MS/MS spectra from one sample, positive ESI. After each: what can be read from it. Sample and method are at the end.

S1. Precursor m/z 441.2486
55.0548  1 "C4H7+"
60.0451  1 "C2H6NO+"
69.0702  4 "C5H9+"
70.0655  15 "C4H8N+"
72.0812  12 "C4H10N+"
73.0289  4 "C3H5O2+"
81.0703  2 "C6H9+"
84.0447  2 "C4H6NO+"
84.0810  9 "C5H10N+"
85.0287  6 "C4H5O2+"
86.0966  22 "C5H12N+"
93.0700  1 "C7H9+"
95.0857  2 "C7H11+"
97.0286  2 "C5H5O2+"
109.1011  2 "C8H13+"
110.0718  4 "C5H8N3+"
111.1173  2 "C8H15+"
115.0392  2 "C5H7O3+"
116.0710  5 "C5H10NO2+"
118.0868  2 "C5H12NO2+"
120.0812  7 "C8H10N+"
121.1012  1 "C9H13+"
125.0972  1 "C8H13O+"
127.0393  2 "C6H7O3+"
129.1024  1 "C6H13N2O+"
133.1009  1 "C10H13+"
136.0763  5 "C8H10NO+"
140.0683  2
145.0494  2 "C6H9O4+"
163.0596  1
180.1024  2 "C10H14NO2+"
201.1249  1 "C9H17N2O3+"
206.1179  2 "C12H16NO2+"
414.7588  1
423.2405  2 "C24H31N4O3+ (H2O lost)"
441.2476  100 "C24H33N4O4+ precursor"
Best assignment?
Ion formula probably C24H33N4O4+. A better scan would help confirm this. Confidence 0.71. Retention 178 s.

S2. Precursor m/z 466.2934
67.0546  4 "C5H7+"
70.0655  12 "C4H8N+"
72.0812  11 "C4H10N+"
81.0701  5 "C6H9+"
83.0857  3 "C6H11+"
84.0809  5 "C5H10N+"
86.0966  25 "C5H12N+"
95.0605  5 "C5H7N2+"
95.0856  4 "C7H11+"
107.0856  4 "C8H11+"
109.1015  4 "C8H13+"
110.0715  71 "C5H8N3+"
111.0745  3
112.0871  5 "C5H10N3+"
116.0708  5 "C5H10NO2+"
120.0810  7 "C8H10N+"
125.0963  4 "C8H13O+"
152.0545  5 "C4H10NO5+"
156.0771  53 "C6H10N3O2+"
344.1734  5
402.2738  6 "C23H36N3O3+ (CH2O2 + H2O lost)"
420.2864  12 "C23H38N3O4+ (CH2O2 lost)"
421.2840  3
448.2814  6 "C24H38N3O5+ (H2O lost)"
466.2919  100 "C24H40N3O6+ precursor"
What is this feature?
Ion formula probably C24H40N3O6+. Confidence 0.53. Retention 178 s.

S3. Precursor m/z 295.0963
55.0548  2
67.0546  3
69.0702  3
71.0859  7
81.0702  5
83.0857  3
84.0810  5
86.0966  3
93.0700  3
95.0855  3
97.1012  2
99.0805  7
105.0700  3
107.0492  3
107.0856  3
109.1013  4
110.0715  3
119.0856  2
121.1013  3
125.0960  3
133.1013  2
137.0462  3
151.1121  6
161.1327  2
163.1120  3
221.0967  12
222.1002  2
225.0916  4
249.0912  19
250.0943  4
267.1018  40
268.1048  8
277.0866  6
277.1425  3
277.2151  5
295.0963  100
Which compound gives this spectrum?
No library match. Formula candidates: C10H19N2O6S+ 0.15. Precursor loses H2O to 277.0866, CO to 267.1018, CH2O2 to 249.0912, C2H2O3 to 221.0967. Fragments with one fitting formula: 133.1013 C10H13+, 121.1013 C9H13+, 119.0856 C9H11+, 109.1013 C8H13+, 107.0856 C8H11+, 105.0700 C8H9+, 97.1012 C7H13+, 95.0855 C7H11+, 93.0700 C7H9+, 86.0966 C5H12N+, 84.0810 C5H10N+, 83.0857 C6H11+, 81.0702 C6H9+, 71.0859 C5H11+, 69.0702 C5H9+, 67.0546 C5H7+, 55.0548 C4H7+. Retention 176 s.

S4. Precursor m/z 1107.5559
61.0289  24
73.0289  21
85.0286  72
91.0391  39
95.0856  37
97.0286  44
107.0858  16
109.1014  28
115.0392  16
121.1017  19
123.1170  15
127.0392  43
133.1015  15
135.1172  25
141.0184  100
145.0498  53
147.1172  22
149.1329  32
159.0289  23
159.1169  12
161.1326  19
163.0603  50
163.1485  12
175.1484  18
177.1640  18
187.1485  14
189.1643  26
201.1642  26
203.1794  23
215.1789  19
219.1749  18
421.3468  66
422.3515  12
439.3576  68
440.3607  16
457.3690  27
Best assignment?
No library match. No formula scored well. Fragments with one fitting formula: 163.1485 C12H19+, 161.1326 C12H17+, 159.1169 C12H15+, 149.1329 C11H17+, 147.1172 C11H15+, 135.1172 C10H15+, 133.1015 C10H13+, 123.1170 C9H15+, 121.1017 C9H13+, 115.0392 C5H7O3+, 109.1014 C8H13+, 107.0858 C8H11+, 95.0856 C7H11+, 91.0391 C3H7O3+, 85.0286 C4H5O2+, 73.0289 C3H5O2+, 61.0289 C2H5O2+. Retention 175 s.

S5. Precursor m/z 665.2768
70.0656  49 "C4H8N+"
72.0812  46 "C4H10N+"
84.0445  6 "C4H6NO+"
84.0810  18 "C5H10N+"
86.0967  100 "C5H12N+"
87.0998  5
104.0531  5
110.0715  12 "C5H8N3+"
116.0702  11 "C5H10NO2+"
120.0809  40 "C8H10N+"
124.0758  7 "C7H10NO+"
129.1023  7 "C6H13N2O+"
136.0762  20 "C8H10NO+"
140.0709  23 "C7H10NO2+"
159.0921  13 "C10H11N2+"
174.0557  11 "C10H8NO2+"
187.1082  6 "C8H15N2O3+"
201.1234  6 "C9H17N2O3+"
204.0658  20 "C11H10NO3+"
206.0814  7 "C11H12NO3+"
206.1176  12 "C12H16NO2+"
229.1555  5 "C11H21N2O3+"
259.1088  22 "C14H15N2O3+"
285.1246  6 "C16H17N2O3+"
296.1125  17 "C14H18NO6+"
297.1215  5
301.1187  63 "C16H17N2O4+"
302.1223  6
303.1325  19 "C16H19N2O4+"
313.1186  16 "C17H17N2O4+"
319.1290  81 "C16H19N2O5+"
320.1308  11
337.1391  7 "C16H21N2O6+"
416.1602  5 "C24H22N3O4+"
474.1671  6 "C26H24N3O6+"
475.1733  5
Annotation?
Ion formula probably C34H41N4O10+. Confidence 0.72. Retention 176 s.

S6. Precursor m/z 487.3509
60.0562  16
70.0655  28 "C4H8N+"
71.0859  5 "C5H11+"
72.0812  11 "C4H10N+"
81.0701  2 "C6H9+"
83.0859  2 "C6H11+"
84.0447  2 "C4H6NO+"
84.0810  5 "C5H10N+"
86.0966  19 "C5H12N+"
93.0700  1 "C7H9+"
97.1012  4 "C7H13+"
99.0807  6 "C6H11O+"
107.0856  3 "C8H11+"
110.0715  3
112.0870  3
115.0870  6 "C5H11N2O+"
116.0708  30 "C5H10NO2+"
117.0742  1
120.0811  6 "C8H10N+"
125.0965  6 "C8H13O+"
130.0868  3 "C6H12NO2+"
130.0977  6
133.0965  9 "C5H13N2O2+"
140.0684  12 "C5H11NNaO2+"
158.0927  9
159.0919  2 "C10H11N2+"
175.1194  29
177.0549  5 "C10H9O3+"
189.1119  6 "C9H17O4+"
212.1654  1 "C12H22NO2+"
214.0976  1
294.2423  7
295.2456  1
355.2598  1
442.3283  2 "C26H45NNaO3+ (CH3NO lost)"
487.3502  100 "C27H48N2NaO4+ precursor"
Which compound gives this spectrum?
Likely 1,3-diaminopropane-CA, CC(CCC(=O)NCCCN)C1CCC2C3C(O)CC4CC(O)CCC4(C)C3CC(O)C12C or a close isomer (C27H48N2O4, [M+Na]+). Likely class: Steroids and steroid derivatives. Another ion of the same compound would help confirm this. Confidence 0.76. Retention 179 s.

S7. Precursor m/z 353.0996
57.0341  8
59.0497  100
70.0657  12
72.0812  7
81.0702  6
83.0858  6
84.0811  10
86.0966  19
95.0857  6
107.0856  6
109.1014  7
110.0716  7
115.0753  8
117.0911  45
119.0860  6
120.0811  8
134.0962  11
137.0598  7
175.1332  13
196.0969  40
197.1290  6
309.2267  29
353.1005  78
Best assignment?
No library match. Formula candidates: C16H21N2O3S2+ 0.25. Fragments with one fitting formula: 134.0962 C9H12N+, 120.0811 C8H10N+, 119.0860 C9H11+, 109.1014 C8H13+, 107.0856 C8H11+, 95.0857 C7H11+, 86.0966 C5H12N+, 84.0811 C5H10N+, 83.0858 C6H11+, 81.0702 C6H9+, 72.0812 C4H10N+, 70.0657 C4H8N+, 59.0497 C3H7O+, 57.0341 C3H5O+. Often a marker: 86.0966 (leucine or isoleucine immonium); isomers are possible. Retention 176 s.

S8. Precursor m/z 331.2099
67.0546  3 "C5H7+"
69.0703  2 "C5H9+"
70.0656  5 "C4H8N+"
72.0811  3 "C4H10N+"
81.0701  3 "C6H9+"
83.0859  2 "C6H11+"
84.0811  2 "C5H10N+"
86.0968  5 "C5H12N+"
93.0699  2 "C7H9+"
95.0857  3 "C7H11+"
97.0649  1 "C6H9O+"
105.0338  2 "C7H5O+"
105.0701  1 "C8H9+"
107.0491  2 "C7H7O+"
107.0856  2 "C8H11+"
109.1014  3 "C8H13+"
121.1013  3 "C9H13+"
133.1015  1
135.1168  2
149.0599  23 "C9H9O2+"
151.1114  1
159.1170  1
202.0865  2
249.0906  1
277.0861  2
277.2159  3
295.0957  5
296.2594  3
314.2684  4
331.2092  100 "C13H27N6O4+ precursor"
What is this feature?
Ion formula probably C13H27N6O4+. This spectrum alone may not be enough to confirm it. Confidence 0.69. Retention 177 s.

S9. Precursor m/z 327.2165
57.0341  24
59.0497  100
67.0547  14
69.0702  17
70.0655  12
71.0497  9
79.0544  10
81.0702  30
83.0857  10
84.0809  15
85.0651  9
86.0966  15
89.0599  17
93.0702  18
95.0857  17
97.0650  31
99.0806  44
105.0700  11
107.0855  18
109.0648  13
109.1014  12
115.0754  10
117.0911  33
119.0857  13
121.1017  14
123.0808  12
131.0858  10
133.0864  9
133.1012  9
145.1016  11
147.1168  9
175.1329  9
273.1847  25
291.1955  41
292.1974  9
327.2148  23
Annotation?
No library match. No formula scored well. Precursor loses 2 H2O to 291.1955, 3 H2O to 273.1847. Fragments with one fitting formula: 147.1168 C11H15+, 145.1016 C11H13+, 133.1012 C10H13+, 131.0858 C10H11+, 121.1017 C9H13+, 119.0857 C9H11+, 109.1014 C8H13+, 107.0855 C8H11+, 105.0700 C8H9+, 95.0857 C7H11+, 93.0702 C7H9+, 89.0599 C4H9O2+, 86.0966 C5H12N+, 84.0809 C5H10N+, 83.0857 C6H11+, 81.0702 C6H9+, 79.0544 C6H7+, 71.0497 C4H7O+, 70.0655 C4H8N+, 69.0702 C5H9+, 67.0547 C5H7+, 59.0497 C3H7O+, 57.0341 C3H5O+. Often a marker: 89.0599 (polyethylene glycol unit), 84.0809 (lysine or pipecolate immonium); isomers are possible. Retention 178 s.

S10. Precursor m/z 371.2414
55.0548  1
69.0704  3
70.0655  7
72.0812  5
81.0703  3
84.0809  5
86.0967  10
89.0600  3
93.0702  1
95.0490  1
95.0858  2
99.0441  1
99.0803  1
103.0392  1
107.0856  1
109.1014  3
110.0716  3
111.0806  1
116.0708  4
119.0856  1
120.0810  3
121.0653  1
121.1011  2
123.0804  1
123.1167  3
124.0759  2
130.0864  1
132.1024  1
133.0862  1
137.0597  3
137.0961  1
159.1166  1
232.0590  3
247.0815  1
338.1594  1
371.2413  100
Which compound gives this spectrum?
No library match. No formula scored well. Fragments with one fitting formula: 159.1166 C12H15+, 123.1167 C9H15+, 121.1011 C9H13+, 120.0810 C8H10N+, 119.0856 C9H11+, 116.0708 C5H10NO2+, 109.1014 C8H13+, 107.0856 C8H11+, 103.0392 C4H7O3+, 95.0858 C7H11+, 93.0702 C7H9+, 89.0600 C4H9O2+, 86.0967 C5H12N+, 84.0809 C5H10N+, 81.0703 C6H9+, 72.0812 C4H10N+, 70.0655 C4H8N+, 69.0704 C5H9+, 55.0548 C4H7+. Often a marker: 120.0810 (phenylalanine immonium), 89.0600 (polyethylene glycol unit), 86.0967 (leucine or isoleucine immonium); isomers are possible. Retention 179 s.

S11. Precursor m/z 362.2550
67.0546  15 "C5H7+"
69.0703  19 "C5H9+"
70.0655  12
79.0545  14 "C6H7+"
81.0702  41 "C6H9+"
83.0857  14 "C6H11+"
87.0443  100 "C4H7O2+"
93.0700  20 "C7H9+"
95.0493  17 "C6H7O+"
95.0857  21 "C7H11+"
97.0650  20 "C6H9O+"
97.1012  16 "C7H13+"
99.0805  16 "C6H11O+"
105.0700  11 "C8H9+"
107.0857  26 "C8H11+"
109.0651  17 "C7H9O+"
109.1013  20 "C8H13+"
115.0755  12 "C6H11O2+"
119.0857  20 "C9H11+"
121.1014  25 "C9H13+"
123.0806  24 "C8H11O+"
125.0964  17 "C8H13O+"
131.0857  14 "C10H11+"
137.0963  38 "C9H13O+"
147.1170  21 "C11H15+"
155.1070  17 "C9H15O2+"
163.1120  14 "C11H15O+"
165.1277  15 "C11H17O+"
173.1177  35 "C9H17O3+"
189.1124  16 "C9H17O4+"
211.1331  22
251.1638  11 "C15H23O3+"
273.1847  27 "C18H25O2+ (H11NO4 lost)"
291.1951  65 "C18H27O3+ (H9NO3 lost)"
292.1982  13
309.2057  52 "C18H29O4+ (2 H2O + NH3 lost)"
What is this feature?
Tentatively delta14-9-PhytoF, CCC(O)C=CC(O)C1CC(O)C(CCCCCCCC(=O)O)O1 or a related isomer (C18H32O6, [M+NH4]+). Confidence 0.58. Retention 176 s.
Ranked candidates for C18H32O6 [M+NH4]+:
delta14-10-PhytoF, CCC(O)C=CC1OC(C(O)CCCCCCCC(=O)O)CC1O 13%
delta14-9-PhytoF, CCC(O)C=CC(O)C1CC(O)C(CCCCCCCC(=O)O)O1 9%
delta10-13-PhytoF, CCC1OC(C(O)C=CC(O)CCCCCCCC(=O)O)CC1O 4%
FA 18:2+4O, CCC(O)C1CC(O)C(C=CC(O)CCCCCCCC(=O)O)O1 4%
something else 70%

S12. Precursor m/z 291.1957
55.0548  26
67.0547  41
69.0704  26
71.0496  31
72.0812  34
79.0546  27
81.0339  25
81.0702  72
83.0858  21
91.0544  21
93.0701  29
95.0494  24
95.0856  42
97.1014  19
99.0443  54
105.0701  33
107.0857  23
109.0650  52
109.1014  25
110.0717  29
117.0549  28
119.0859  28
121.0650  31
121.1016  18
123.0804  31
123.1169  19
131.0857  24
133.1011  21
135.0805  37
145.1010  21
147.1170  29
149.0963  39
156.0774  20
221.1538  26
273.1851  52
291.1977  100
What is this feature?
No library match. No formula scored well. Precursor loses H2O to 273.1851. Fragments with one fitting formula: 147.1170 C11H15+, 145.1010 C11H13+, 133.1011 C10H13+, 131.0857 C10H11+, 123.1169 C9H15+, 121.1016 C9H13+, 119.0859 C9H11+, 117.0549 C5H9O3+, 109.1014 C8H13+, 107.0857 C8H11+, 105.0701 C8H9+, 97.1014 C7H13+, 95.0856 C7H11+, 93.0701 C7H9+, 91.0544 C7H7+, 83.0858 C6H11+, 81.0702 C6H9+, 79.0546 C6H7+, 72.0812 C4H10N+, 69.0704 C5H9+, 67.0547 C5H7+, 55.0548 C4H7+. Often a marker: 91.0544 (benzyl or tropylium); isomers are possible. Retention 176 s.

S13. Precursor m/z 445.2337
70.0656  4 "C4H8N+"
72.0812  59 "C4H10N+"
86.0967  9 "C5H12N+"
118.0865  4 "C5H12NO2+"
137.0599  45 "C8H9O2+"
179.0705  15 "C10H11O3+"
249.1598  5 "C14H21N2O2+"
250.1439  100 "C14H20NO3+"
251.1471  14
267.1703  71 "C14H23N2O3+"
268.1736  12
445.2335  22 "C24H33N2O6+ precursor"
Which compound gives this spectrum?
[M+H]+ of C24H32N2O6; best candidate, uncertain: JBIR-94, COc1cc(CCC(=O)NCCCCNC(=O)CCc2ccc(O)c(OC)c2)ccc1O. Likely class: Phenols. Confidence 0.69. Retention 173 s.
Ranked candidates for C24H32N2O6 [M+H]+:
JBIR-94, COc1cc(CCC(=O)NCCCCNC(=O)CCc2ccc(O)c(OC)c2)ccc1O 69%
something else 31%

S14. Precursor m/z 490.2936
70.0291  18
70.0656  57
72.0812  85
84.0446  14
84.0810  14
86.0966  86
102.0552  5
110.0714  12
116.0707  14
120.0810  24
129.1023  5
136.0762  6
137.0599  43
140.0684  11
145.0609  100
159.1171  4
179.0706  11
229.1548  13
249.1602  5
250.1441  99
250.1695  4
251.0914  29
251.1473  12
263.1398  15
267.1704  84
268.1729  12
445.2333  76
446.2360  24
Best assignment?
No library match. No formula scored well. Fragments with one fitting formula: 120.0810 C8H10N+, 116.0707 C5H10NO2+, 86.0966 C5H12N+, 84.0810 C5H10N+, 84.0446 C4H6NO+, 72.0812 C4H10N+, 70.0656 C4H8N+, 70.0291 C3H4NO+. Often a marker: 120.0810 (phenylalanine immonium), 86.0966 (leucine or isoleucine immonium), 70.0656 (proline immonium); isomers are possible. Retention 174 s.

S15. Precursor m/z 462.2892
56.0500  9 "C3H6N+"
97.1014  4 "C7H13+"
102.0551  4 "C4H8NO2+"
104.0530  39 "C4H10NS+"
125.0963  6 "C8H13O+"
133.0319  40 "C5H9O2S+"
150.0586  100 "C5H12NO2S+"
151.0623  5
Identity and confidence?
Ion formula probably C23H44NO6S+. Confidence 0.72. Retention 177 s.

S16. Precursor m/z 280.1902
57.0703  3 "C4H9+"
67.0545  2 "C5H7+"
69.0703  3 "C5H9+"
70.0656  2 "C4H8N+"
71.0861  3 "C5H11+"
79.0545  3 "C6H7+"
81.0700  5 "C6H9+"
84.0811  16 "C5H10N+"
86.0965  3 "C5H12N+"
91.0545  2 "C7H7+"
92.0494  2 "C6H6N+"
93.0700  3 "C7H9+"
95.0856  5 "C7H11+"
105.0698  2 "C8H9+"
108.0442  5 "C6H6NO+"
109.0646  2 "C7H9O+"
109.1014  5 "C8H13+"
123.0439  2 "C7H7O2+"
123.0807  2 "C8H11O+"
124.0867  11
131.0858  2 "C10H11+"
149.0234  14 "C8H5O3+"
149.0959  2 "C10H13O+"
153.0413  2
156.0114  10
185.1318  2 "C14H17+ (C2H9NO3 lost)"
204.0444  20
217.1695  2
234.1850  7 "C15H24NO+ (CH2O2 lost)"
235.1812  3
257.0700  2
261.1473  2
262.1800  36 "C16H24NO2+ (H2O lost)"
263.1601  2
263.1834  5
280.1903  100 "C16H26NO3+ precursor"
Annotation?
C16H26NO3+; most likely C16H25NO3 as [M+H]+. No structure assigned. Confidence 0.82. Retention 177 s.
Ranked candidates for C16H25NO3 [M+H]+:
Pyreudione E, CCCCCCCC(O)=C1C(=O)C2CCCCN2C1=O 9%
11-(5-formyl-1H-pyrrol-2-yl)undecanoic acid, O=Cc1ccc(CCCCCCCCCCC(=O)O)[nH]1 4%
something else 87%

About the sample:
Organism or sample type: Mus musculus
MS platform: Q Exactive
Method: C18 UHPLC, Q Exactive, positive mode
Strain: C57BL/6N
Material: feces
Dataset: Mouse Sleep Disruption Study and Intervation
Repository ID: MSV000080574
